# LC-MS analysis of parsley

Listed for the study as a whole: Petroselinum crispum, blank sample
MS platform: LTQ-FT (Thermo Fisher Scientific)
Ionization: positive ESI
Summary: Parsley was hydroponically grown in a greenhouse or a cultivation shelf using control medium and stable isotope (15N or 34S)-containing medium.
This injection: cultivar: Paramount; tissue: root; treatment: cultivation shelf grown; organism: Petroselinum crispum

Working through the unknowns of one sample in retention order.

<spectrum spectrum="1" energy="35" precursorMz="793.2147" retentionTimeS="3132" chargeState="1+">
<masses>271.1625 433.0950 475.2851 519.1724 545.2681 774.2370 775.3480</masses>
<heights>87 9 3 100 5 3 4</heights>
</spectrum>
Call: Best ion formula, uncertain: C34H42NaO20+. A better scan would help confirm this.
Assigned peaks: 433.0950 = C15H22NaO13+; 519.1724 = C22H31O14+

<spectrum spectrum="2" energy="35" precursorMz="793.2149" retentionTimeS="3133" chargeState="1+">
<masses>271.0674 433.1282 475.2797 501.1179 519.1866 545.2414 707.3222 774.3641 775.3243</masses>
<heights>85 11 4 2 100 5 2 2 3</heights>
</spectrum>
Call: Best ion formula, uncertain: C34H42NaO20+. A better scan would help confirm this.
Assigned peaks: 433.1282 = C25H21O7+; 519.1866 = C26H31O11+

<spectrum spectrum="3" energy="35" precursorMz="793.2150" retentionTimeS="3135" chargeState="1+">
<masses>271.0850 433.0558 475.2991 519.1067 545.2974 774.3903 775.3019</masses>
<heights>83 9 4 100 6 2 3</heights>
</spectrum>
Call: Best ion formula, uncertain: C34H42NaO20+. A better scan would help confirm this.

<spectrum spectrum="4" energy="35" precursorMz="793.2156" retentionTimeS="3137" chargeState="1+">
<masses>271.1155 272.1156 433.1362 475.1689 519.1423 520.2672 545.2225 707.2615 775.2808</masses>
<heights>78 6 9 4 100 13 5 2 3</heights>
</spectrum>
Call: Best ion formula, uncertain: C34H42NaO20+. A better scan would help confirm this.
Assigned peaks: 271.1155 = C11H20NaO6+; 519.1423 = C14H31O20+; 520.2672 = C28H40O9+•

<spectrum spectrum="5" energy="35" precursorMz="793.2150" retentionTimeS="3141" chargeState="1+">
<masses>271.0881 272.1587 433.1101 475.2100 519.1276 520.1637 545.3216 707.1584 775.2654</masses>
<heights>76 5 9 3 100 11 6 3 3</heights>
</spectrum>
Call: Best ion formula, uncertain: C34H42NaO20+. A better scan would help confirm this.
Assigned peaks: 433.1101 = C19H22NaO10+; 519.1276 = C26H24NaO10+

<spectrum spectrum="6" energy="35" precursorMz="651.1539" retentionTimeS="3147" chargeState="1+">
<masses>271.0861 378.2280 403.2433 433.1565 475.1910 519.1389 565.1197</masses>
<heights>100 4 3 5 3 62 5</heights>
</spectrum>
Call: Composition C29H31O17+; not identified further. A better scan would help confirm this. Some main peaks are unassigned, so the spectrum may be mixed.

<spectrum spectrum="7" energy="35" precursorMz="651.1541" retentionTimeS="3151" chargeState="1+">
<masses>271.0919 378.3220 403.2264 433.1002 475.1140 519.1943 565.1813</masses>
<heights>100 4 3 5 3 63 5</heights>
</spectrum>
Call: Composition C29H31O17+; not identified further. A better scan would help confirm this. Some main peaks are unassigned, so the spectrum may be mixed.

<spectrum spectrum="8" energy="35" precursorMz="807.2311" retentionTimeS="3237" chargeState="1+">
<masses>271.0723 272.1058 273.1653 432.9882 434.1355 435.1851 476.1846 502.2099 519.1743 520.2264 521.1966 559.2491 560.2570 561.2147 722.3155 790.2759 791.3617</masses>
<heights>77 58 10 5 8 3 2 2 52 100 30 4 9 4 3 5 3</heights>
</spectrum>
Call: Best ion formula, uncertain: C35H44NaO20+.
Assigned peaks: 271.0723 = C17H12NaO2+; 432.9882 = C14H9O16+; 521.1966 = C33H29O6+; 559.2491 = C28H40NaO10+; 561.2147 = C23H38NaO14+

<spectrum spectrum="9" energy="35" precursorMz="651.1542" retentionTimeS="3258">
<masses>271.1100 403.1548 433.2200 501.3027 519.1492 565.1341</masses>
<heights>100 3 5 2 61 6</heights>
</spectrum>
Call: Composition C29H31O17+; not identified further. A better scan would help confirm this.

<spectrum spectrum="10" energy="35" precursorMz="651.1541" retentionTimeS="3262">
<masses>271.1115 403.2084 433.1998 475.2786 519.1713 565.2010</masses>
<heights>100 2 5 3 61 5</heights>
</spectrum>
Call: Composition C29H31O17+; not identified further. A better scan would help confirm this.
Assigned peaks: 271.1115 = C20H15O+

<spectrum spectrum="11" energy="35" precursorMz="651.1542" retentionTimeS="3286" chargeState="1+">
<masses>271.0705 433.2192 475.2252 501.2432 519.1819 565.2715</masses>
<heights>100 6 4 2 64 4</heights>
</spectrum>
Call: Composition C29H31O17+; not identified further. A better scan would help confirm this. Some main peaks are unassigned, so the spectrum may be mixed.

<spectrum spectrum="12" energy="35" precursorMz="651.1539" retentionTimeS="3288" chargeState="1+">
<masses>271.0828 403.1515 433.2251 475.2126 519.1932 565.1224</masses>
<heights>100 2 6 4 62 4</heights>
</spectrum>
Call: Composition C29H31O17+; not identified further. A better scan would help confirm this.

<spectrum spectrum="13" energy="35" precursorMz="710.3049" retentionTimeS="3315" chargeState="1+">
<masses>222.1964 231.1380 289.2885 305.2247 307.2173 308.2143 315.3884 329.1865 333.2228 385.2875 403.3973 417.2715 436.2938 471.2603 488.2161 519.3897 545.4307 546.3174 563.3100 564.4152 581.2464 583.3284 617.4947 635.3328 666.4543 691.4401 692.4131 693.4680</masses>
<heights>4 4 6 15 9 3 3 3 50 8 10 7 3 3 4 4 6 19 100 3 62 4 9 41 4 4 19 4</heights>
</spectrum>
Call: Formula candidates: C41H45FN3O5S+ (72% of fragment height).

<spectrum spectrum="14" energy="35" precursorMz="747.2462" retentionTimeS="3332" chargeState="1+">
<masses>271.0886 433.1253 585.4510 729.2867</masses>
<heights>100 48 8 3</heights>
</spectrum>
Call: Formula candidates: C29H48O20P+ (75% of fragment height).

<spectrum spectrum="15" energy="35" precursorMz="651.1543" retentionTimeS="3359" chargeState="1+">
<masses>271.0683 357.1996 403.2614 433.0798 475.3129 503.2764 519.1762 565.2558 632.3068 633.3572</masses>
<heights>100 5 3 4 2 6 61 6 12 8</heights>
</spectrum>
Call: Composition C29H31O17+; not identified further. A better scan would help confirm this.
